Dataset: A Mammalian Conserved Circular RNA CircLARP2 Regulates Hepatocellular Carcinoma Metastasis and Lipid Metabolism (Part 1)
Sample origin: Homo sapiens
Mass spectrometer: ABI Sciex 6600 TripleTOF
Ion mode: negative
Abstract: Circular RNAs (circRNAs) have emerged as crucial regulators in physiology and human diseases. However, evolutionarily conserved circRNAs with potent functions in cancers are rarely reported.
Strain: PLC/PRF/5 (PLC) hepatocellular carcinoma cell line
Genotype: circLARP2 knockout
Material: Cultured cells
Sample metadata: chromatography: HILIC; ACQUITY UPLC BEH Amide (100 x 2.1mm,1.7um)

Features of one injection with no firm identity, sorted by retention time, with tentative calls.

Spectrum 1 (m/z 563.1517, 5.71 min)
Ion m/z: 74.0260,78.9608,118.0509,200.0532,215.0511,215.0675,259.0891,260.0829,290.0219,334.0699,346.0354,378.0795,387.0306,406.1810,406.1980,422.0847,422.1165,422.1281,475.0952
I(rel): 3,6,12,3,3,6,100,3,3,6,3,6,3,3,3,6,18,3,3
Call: Formula candidates: C18H32N2O16P-, score 0.10. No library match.

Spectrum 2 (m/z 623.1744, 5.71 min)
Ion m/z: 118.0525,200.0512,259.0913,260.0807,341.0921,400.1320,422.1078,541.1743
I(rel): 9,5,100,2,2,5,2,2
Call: Formula candidates: C24H35N2O15S-, score 0.17. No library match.

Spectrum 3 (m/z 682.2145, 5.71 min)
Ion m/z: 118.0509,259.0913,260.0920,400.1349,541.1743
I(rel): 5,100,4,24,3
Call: Formula candidates: C34H36NO14-, score 0.23. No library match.

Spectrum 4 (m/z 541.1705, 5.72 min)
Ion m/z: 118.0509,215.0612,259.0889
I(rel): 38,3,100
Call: Formula candidates: C23H29N2O13-, score 0.11. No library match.

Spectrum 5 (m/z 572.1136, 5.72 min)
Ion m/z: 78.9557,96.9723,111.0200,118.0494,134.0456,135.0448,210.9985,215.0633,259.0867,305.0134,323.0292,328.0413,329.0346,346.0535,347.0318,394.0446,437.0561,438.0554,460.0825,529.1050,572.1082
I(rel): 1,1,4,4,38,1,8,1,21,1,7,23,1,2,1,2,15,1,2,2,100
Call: [M-H]- of C19H24N7O12P; a weak lead is Nc1ncnc2c1ncn2C1OC(CO)C(OP(=O)(O)OCC2OC(n3ccc(=O)[nH]c3=O)C(O)C2O)C1O or something close to it. Confidence 0.52.
Structure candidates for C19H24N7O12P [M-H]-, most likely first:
0.21 Nc1ncnc2c1ncn2C1OC(CO)C(OP(=O)(O)OCC2OC(n3ccc(=O)[nH]c3=O)C(O)C2O)C1O
0.12 Uridylyladenosine, Nc1ncnc2c1ncn2C1OC(COP(=O)(O)OC2C(CO)OC(n3ccc(=O)[nH]c3=O)C2O)C(O)C1O
0.06 Nc1ncnc2c1ncn2C1OC(COP(=O)(O)OC2C(O)C(CO)OC2n2ccc(O)nc2=O)C(O)C1O
0.61 none of these
Peak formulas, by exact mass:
m/z 529.1050 C18H22N6O11P- (HNCO lost)
m/z 572.1082 C19H23N7O12P- (precursor)

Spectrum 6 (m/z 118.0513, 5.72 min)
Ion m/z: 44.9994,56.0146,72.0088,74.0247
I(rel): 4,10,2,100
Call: Likely threonine, CC(O)C(N)C(=O)O (C4H9NO3, [M-H]-). Confidence 0.73.
Structure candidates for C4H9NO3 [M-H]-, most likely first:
0.73 threonine, CC(O)C(N)C(=O)O
0.05 1-amino-1,3-dihydroxybutan-2-one, CC(O)C(=O)C(N)O
0.03 CC(O)C(O)C=NO (in silico)
0.19 none of these
Peak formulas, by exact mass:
m/z 44.9994 CHO2- (C3H7NO lost)
m/z 56.0146 C2H2NO- (C2H6O2 lost)
m/z 74.0247 C2H4NO2- glycinate

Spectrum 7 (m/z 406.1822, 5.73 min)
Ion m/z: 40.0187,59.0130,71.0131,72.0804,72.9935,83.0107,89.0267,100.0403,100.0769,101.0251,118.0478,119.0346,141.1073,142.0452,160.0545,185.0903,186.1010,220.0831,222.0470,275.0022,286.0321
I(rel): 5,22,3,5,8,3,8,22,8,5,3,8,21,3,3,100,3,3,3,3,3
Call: Likely formula C16H29N3O9 ([M-H]-, ion C16H28N3O9-). Some main peaks are unassigned, so the spectrum may be mixed.

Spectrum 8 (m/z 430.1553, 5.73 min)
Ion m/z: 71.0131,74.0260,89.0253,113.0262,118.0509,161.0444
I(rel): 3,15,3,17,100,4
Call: Best ion formula, uncertain: C15H28NO13-. Confidence 0.50.
Peak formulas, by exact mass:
m/z 74.0260 C2H4NO2-
m/z 118.0509 C4H8NO3-
m/z 161.0444 C6H9O5-

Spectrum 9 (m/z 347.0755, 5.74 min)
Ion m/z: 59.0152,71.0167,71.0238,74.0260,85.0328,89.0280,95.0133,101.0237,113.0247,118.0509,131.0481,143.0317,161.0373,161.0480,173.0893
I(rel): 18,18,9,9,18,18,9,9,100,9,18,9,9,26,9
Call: Likely formula C11H20O10 ([M+Cl]-, ion C11H20ClO10-). This ion alone may not settle the call. Confidence 0.76.
Peak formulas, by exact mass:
m/z 59.0152 C2H3O2-
m/z 95.0133 C5H3O2-
m/z 101.0237 C4H5O3-
m/z 113.0247 C5H5O3-
m/z 161.0373 C7H10ClO2-

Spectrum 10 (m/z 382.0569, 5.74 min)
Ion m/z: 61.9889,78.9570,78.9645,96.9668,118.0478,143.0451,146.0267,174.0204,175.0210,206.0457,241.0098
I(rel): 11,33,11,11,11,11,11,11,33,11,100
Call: Formula candidates: C20H16NO3S2-, score 0.33. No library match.

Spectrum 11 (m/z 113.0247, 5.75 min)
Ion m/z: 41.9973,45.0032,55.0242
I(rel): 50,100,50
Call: Best ion formula, uncertain: C5H5O3-. Some main peaks are unassigned, so the spectrum may be mixed.

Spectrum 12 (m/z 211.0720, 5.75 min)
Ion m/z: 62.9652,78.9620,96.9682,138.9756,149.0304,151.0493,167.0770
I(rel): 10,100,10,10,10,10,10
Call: Best ion formula, uncertain: C7H12N2NaO4-. This ion alone may not settle the call. Some main peaks are unassigned, so the spectrum may be mixed.

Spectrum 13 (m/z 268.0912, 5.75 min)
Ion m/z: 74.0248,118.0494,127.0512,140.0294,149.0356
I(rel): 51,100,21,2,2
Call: Best ion formula, uncertain: C11H14N3O5-. This ion alone may not settle the call. Confidence 0.69.
Peak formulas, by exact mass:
m/z 74.0248 C2H4NO2-
m/z 118.0494 C4H8NO3-
m/z 127.0512 C5H7N2O2-

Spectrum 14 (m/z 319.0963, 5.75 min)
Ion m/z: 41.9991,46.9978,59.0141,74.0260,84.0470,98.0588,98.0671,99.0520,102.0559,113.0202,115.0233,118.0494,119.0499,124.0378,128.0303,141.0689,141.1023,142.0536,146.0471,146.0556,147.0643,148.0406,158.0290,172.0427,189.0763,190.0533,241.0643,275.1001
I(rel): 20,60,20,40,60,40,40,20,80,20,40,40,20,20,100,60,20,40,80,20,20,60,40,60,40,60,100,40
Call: Precursor loses C5H7NO3 to 190.0533. Small ions: 118.0494 C4H8NO3-, 102.0559 C4H8NO2-, 84.0470 C4H6NO-, 74.0260 C2H4NO2-, 59.0141 C2H3O2-. Possible markers: 74.0260 (glycinate). Formula candidates: C12H19N2O6S-, score 0.14. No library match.

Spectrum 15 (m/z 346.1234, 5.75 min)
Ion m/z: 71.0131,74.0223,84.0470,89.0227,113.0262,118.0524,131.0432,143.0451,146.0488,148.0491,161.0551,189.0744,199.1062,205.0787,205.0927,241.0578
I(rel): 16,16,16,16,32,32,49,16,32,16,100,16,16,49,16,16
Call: Precursor loses C8H13NO5 to 143.0451. Small ions: 89.0227 C3H5O3-, 84.0470 C4H6NO-, 71.0131 C3H3O2-. Possible markers: 89.0227 (lactate). No confident formula. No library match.
